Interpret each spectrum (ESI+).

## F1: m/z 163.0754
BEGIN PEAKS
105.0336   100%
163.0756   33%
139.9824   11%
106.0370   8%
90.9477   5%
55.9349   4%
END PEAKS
Composition C10H11O2+; not identified further. This scan alone may not settle the call. tR 0.0 min.
Peak assignments: m/z 163.0756 C10H11O2+ (precursor); m/z 105.0336 C7H5O+ (C3H6O lost)
Structure candidates, most likely first: 30% CC(C)C(=O)c1ccc(O)c(O)c1 as [M+H-H2O]+; 9% Allyl benzoate, C=CCOC(=O)c1ccccc1 as [M+H]+; 6% Benzoylacetone, CC(=O)CC(=O)c1ccccc1 as [M+H]+; 55% none of these

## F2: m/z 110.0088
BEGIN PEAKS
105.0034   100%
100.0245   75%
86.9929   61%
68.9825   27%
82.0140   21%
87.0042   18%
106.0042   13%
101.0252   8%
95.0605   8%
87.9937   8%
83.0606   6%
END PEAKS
Reads as magnesium adduct ion (MgC3H4NO2+). tR 0.3 min.

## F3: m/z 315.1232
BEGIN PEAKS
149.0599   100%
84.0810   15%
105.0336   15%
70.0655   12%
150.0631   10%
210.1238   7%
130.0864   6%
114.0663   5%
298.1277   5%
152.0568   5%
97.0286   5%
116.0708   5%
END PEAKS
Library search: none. Formula: undetermined. Fragments with one fitting formula: 130.0864 C6H12NO2+, 84.0810 C5H10N+, 70.0655 C4H8N+. tR 0.3 min.

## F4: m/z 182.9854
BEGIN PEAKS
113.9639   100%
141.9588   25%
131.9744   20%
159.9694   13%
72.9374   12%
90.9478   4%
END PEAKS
Likely inorganic or metal-containing ion. tR 0.5 min.

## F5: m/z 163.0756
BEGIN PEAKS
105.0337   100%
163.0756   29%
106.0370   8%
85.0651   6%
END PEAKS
Ion C10H11O2+, likely [M+H]+ of C10H10O2; structure open. This scan alone may not settle the call. tR 0.5 min.
Peak assignments: m/z 163.0756 C10H11O2+ (precursor); m/z 105.0337 C7H5O+ (C3H6O lost)
Structure candidates for C10H10O2 [M+H]+, most likely first: 24% Benzoylacetone, CC(=O)CC(=O)c1ccccc1; 22% Allyl benzoate, C=CCOC(=O)c1ccccc1; 9% 1-ethyl-3-phenyl-2,4-dioxabicyclo[1.1.0]butane, CCC12OC1(c1ccccc1)O2; 45% none of these

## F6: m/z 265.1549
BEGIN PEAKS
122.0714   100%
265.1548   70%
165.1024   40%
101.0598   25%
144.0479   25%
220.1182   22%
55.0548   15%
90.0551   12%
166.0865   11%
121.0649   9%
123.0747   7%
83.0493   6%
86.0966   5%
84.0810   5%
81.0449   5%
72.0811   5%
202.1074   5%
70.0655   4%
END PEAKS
Ion formula probably C14H21N2O3+. This ion alone may not settle the call. tR 0.6 min.

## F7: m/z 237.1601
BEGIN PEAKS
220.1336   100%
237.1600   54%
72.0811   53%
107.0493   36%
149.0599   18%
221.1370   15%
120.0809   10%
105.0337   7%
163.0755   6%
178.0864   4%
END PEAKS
Tentatively N-(4-aminobutyl)-3-(4-hydroxyphenyl)propanimidic acid, NCCCCNC(=O)CCc1ccc(O)cc1 (C13H20N2O2, [M+H]+). tR 0.6 min.
Peak assignments: m/z 237.1600 C13H21N2O2+ (precursor); m/z 220.1336 C13H18NO2+ (NH3 lost); m/z 178.0864 C10H12NO2+ (C3H9N lost); m/z 163.0755 C10H11O2+ (C3H10N2 lost); m/z 149.0599 C9H9O2+ (C4H12N2 lost); m/z 120.0809 C8H10N+; m/z 107.0493 C7H7O+; m/z 105.0337 C7H5O+; m/z 72.0811 C4H10N+
Structure candidates for C13H20N2O2 [M+H]+, most likely first: 53% N-(4-aminobutyl)-3-(4-hydroxyphenyl)propanimidic acid, NCCCCNC(=O)CCc1ccc(O)cc1; 9% N-(4-aminobutyl)-3-(2-hydroxyphenyl)propanamide, NCCCCNC(=O)CCc1ccccc1O; 38% none of these

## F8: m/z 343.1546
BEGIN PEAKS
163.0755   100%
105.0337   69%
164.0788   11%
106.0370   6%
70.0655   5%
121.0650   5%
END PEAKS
[M+H]+ of C20H22O5; probably Di(propylene glycol) dibenzoate, CC(COCC(C)OC(=O)c1ccccc1)OC(=O)c1ccccc1 or a near isomer. This scan alone may not settle the call. tR 0.6 min.
Peak assignments: m/z 163.0755 C10H11O2+; m/z 121.0650 C8H9O+; m/z 105.0337 C7H5O+
Structure candidates for C20H22O5 [M+H]+, most likely first: 43% Di(propylene glycol) dibenzoate, CC(COCC(C)OC(=O)c1ccccc1)OC(=O)c1ccccc1; 14% 2-(2-benzoyloxypropoxy)propyl benzoate, CC(COC(=O)c1ccccc1)OCC(C)OC(=O)c1ccccc1; 7% 3-(3-benzoyloxypropoxy)propyl benzoate, O=C(OCCCOCCCOC(=O)c1ccccc1)c1ccccc1; 4% 2-(1-benzoyloxypropan-2-yloxy)propyl benzoate, CC(COC(=O)c1ccccc1)OC(C)COC(=O)c1ccccc1; 32% none of these

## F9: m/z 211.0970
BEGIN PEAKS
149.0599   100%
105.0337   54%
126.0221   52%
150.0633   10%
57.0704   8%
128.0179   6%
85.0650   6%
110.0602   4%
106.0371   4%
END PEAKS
Ion C11H15O4+, likely [M+H]+ of C11H14O4; structure open. This scan alone may not settle the call. tR 0.7 min.
Peak assignments: m/z 149.0599 C9H9O2+ (C2H6O2 lost); m/z 105.0337 C7H5O+; m/z 85.0650 C5H9O+; m/z 57.0704 C4H9+
Structure candidates for C11H14O4 [M+H]+, most likely first: 20% 2-(2-Hydroxyethoxy)ethyl benzoate, O=C(OCCOCCO)c1ccccc1; 80% none of these

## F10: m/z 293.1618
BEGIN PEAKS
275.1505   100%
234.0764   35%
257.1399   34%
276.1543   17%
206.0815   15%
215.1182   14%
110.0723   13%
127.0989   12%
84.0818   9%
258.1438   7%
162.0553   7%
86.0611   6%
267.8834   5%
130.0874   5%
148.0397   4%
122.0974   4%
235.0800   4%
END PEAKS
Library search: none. Formula: undetermined. Precursor loses H2O to 275.1505, 2 H2O to 257.1399. tR 0.7 min.

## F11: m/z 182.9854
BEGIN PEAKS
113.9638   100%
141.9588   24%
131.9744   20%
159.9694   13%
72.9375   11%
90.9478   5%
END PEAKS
Likely inorganic or metal-containing ion. tR 0.7 min.

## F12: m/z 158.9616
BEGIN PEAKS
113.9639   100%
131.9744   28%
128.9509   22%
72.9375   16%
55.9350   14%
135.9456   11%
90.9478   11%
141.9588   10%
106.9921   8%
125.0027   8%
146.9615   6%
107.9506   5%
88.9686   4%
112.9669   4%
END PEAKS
Likely inorganic or metal-containing ion. tR 0.7 min.

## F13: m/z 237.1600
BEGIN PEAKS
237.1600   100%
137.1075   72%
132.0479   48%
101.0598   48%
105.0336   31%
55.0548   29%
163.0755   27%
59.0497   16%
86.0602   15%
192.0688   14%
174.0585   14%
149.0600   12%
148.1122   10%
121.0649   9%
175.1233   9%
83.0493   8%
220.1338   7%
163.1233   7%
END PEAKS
Ion formula probably C13H21N2O2+. tR 0.8 min.
Peak assignments: m/z 237.1600 C13H21N2O2+ (precursor); m/z 220.1338 C13H18NO2+ (NH3 lost); m/z 175.1233 C11H15N2+ (C2H6O2 lost); m/z 163.1233 C10H15N2+ (C3H6O2 lost); m/z 163.0755 C10H11O2+ (C3H10N2 lost); m/z 149.0600 C9H9O2+ (C4H12N2 lost); m/z 148.1122 C10H14N+ (C3H7NO2 lost); m/z 137.1075 C8H13N2+; m/z 121.0649 C8H9O+; m/z 105.0336 C7H5O+; m/z 101.0598 C5H9O2+; m/z 86.0602 C4H8NO+; m/z 83.0493 C5H7O+; m/z 59.0497 C3H7O+; m/z 55.0548 C4H7+

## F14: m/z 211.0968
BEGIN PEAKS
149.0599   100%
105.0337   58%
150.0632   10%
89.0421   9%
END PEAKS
[M+H]+ of C11H14O4, probably 2-(2-Hydroxyethoxy)ethyl benzoate, O=C(OCCOCCO)c1ccccc1. Likely class: Benzene and substituted derivatives. This scan alone may not settle the call. tR 0.9 min.
Peak assignments: m/z 149.0599 C9H9O2+ (C2H6O2 lost); m/z 105.0337 C7H5O+ benzoyl
Structure candidates for C11H14O4 [M+H]+, most likely first: 77% 2-(2-Hydroxyethoxy)ethyl benzoate, O=C(OCCOCCO)c1ccccc1; 23% none of these

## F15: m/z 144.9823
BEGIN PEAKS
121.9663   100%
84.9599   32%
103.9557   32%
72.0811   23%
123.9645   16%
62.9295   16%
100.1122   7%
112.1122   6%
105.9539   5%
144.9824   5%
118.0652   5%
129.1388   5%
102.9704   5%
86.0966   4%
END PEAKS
Likely inorganic or metal-containing ion. tR 1.0 min.

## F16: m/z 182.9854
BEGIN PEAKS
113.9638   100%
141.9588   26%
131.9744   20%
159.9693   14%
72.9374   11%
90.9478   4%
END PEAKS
Likely inorganic or metal-containing ion. tR 1.1 min.

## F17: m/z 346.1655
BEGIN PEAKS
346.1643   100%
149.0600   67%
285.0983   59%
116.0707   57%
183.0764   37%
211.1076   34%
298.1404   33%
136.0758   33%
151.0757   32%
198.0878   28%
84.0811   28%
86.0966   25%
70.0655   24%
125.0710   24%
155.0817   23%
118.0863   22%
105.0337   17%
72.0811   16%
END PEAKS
Ion formula probably C19H24NO5+. This scan alone may not settle the call. tR 1.1 min.
Peak assignments: m/z 346.1643 C19H24NO5+ (precursor); m/z 151.0757 C9H11O2+; m/z 149.0600 C9H9O2+; m/z 136.0758 C8H10NO+; m/z 118.0863 C5H12NO2+; m/z 116.0707 C5H10NO2+; m/z 105.0337 C7H5O+; m/z 86.0966 C5H12N+; m/z 84.0811 C5H10N+; m/z 72.0811 C4H10N+; m/z 70.0655 C4H8N+

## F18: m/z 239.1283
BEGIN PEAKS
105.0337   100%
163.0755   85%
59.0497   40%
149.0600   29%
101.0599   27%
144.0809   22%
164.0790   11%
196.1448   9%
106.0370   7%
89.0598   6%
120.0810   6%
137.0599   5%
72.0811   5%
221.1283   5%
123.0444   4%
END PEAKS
Ion formula probably C13H19O4+. tR 1.1 min.
Peak assignments: m/z 163.0755 C10H11O2+ (C3H8O2 lost); m/z 149.0600 C9H9O2+ (C4H10O2 lost); m/z 137.0599 C8H9O2+; m/z 123.0444 C7H7O2+; m/z 105.0337 C7H5O+; m/z 101.0599 C5H9O2+; m/z 89.0598 C4H9O2+; m/z 59.0497 C3H7O+

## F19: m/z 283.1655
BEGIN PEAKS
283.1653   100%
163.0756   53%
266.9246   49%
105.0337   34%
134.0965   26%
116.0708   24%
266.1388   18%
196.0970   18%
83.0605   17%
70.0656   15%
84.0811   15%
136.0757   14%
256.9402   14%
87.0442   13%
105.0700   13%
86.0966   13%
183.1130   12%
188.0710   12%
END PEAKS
Ion formula probably C14H23N2O4+. tR 1.1 min.
Peak assignments: m/z 283.1653 C14H23N2O4+ (precursor); m/z 266.1388 C14H20NO4+ (NH3 lost); m/z 196.0970 C10H14NO3+ (C4H9NO lost); m/z 188.0710 C11H10NO2+ (C3H13NO2 lost); m/z 183.1130 C9H15N2O2+; m/z 163.0756 C10H11O2+; m/z 136.0757 C8H10NO+; m/z 134.0965 C9H12N+; m/z 116.0708 C5H10NO2+; m/z 105.0700 C8H9+; m/z 105.0337 C7H5O+; m/z 87.0442 C4H7O2+; m/z 86.0966 C5H12N+; m/z 84.0811 C5H10N+; m/z 83.0605 C4H7N2+; m/z 70.0656 C4H8N+

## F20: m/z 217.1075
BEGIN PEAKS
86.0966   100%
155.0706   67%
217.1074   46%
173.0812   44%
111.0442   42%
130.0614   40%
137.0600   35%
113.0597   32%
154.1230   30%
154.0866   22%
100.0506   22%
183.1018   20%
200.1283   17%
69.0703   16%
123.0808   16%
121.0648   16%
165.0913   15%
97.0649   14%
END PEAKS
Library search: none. Formula: undetermined. Fragments with one fitting formula: 173.0812 C8H13O4+, 165.0913 C10H13O2+, 155.0706 C8H11O3+, 154.1230 C9H16NO+, 154.0866 C8H12NO2+, 123.0808 C8H11O+, 113.0597 C6H9O2+, 111.0442 C6H7O2+, 100.0506 C3H6N3O+, 97.0649 C6H9O+, 86.0966 C5H12N+, 69.0703 C5H9+. tR 1.1 min.

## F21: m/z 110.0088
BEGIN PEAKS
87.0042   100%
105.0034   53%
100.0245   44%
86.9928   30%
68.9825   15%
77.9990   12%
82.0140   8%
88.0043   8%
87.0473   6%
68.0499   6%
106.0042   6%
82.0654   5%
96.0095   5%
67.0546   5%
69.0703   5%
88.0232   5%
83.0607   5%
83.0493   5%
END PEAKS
Reads as magnesium adduct ion (MgC3H4NO2+). tR 1.1 min.

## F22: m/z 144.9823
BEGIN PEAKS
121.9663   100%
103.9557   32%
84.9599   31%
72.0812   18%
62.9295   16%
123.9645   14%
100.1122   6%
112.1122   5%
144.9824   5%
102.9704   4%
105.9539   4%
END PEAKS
Likely inorganic or metal-containing ion. tR 1.1 min.

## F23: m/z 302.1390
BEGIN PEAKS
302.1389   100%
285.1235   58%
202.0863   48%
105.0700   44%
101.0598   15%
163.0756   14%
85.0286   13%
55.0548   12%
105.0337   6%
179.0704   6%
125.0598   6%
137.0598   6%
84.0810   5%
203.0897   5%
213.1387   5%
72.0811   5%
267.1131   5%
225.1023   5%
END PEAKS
Ion formula probably C17H20NO4+. tR 1.1 min.
Peak assignments: m/z 302.1389 C17H20NO4+ (precursor); m/z 202.0863 C12H12NO2+; m/z 179.0704 C10H11O3+; m/z 163.0756 C10H11O2+; m/z 137.0598 C8H9O2+; m/z 125.0598 C7H9O2+; m/z 105.0700 C8H9+; m/z 105.0337 C7H5O+; m/z 101.0598 C5H9O2+; m/z 85.0286 C4H5O2+; m/z 84.0810 C5H10N+; m/z 72.0811 C4H10N+; m/z 55.0548 C4H7+

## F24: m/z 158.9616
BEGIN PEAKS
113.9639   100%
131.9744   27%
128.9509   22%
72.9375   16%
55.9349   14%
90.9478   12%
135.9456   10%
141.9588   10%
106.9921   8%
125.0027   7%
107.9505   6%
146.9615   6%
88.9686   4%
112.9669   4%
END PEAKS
Likely inorganic or metal-containing ion. tR 1.2 min.

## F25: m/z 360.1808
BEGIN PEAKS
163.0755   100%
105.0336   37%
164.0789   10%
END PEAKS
Tentatively Di(propylene glycol) dibenzoate, CC(COCC(C)OC(=O)c1ccccc1)OC(=O)c1ccccc1 (C20H22O5, [M+NH4]+). Likely class: Benzene and substituted derivatives. tR 1.2 min.
Peak assignments: m/z 163.0755 C10H11O2+; m/z 105.0336 C7H5O+
Structure candidates for C20H22O5 [M+NH4]+, most likely first: 63% Di(propylene glycol) dibenzoate, CC(COCC(C)OC(=O)c1ccccc1)OC(=O)c1ccccc1; 14% 2-(2-benzoyloxypropoxy)propyl benzoate, CC(COC(=O)c1ccccc1)OCC(C)OC(=O)c1ccccc1; 6% 2-(1-benzoyloxypropan-2-yloxy)propyl benzoate, CC(COC(=O)c1ccccc1)OC(C)COC(=O)c1ccccc1; 4% 3-(3-benzoyloxypropoxy)propyl benzoate, O=C(OCCCOCCCOC(=O)c1ccccc1)c1ccccc1; 13% none of these

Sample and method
Sample origin: Mus musculus
Acquired on: Q Exactive
Method: C18 positive mode DDA Q Exactive
Material: feces
Study: Maternal Infant Mouse Antibiotics
MassIVE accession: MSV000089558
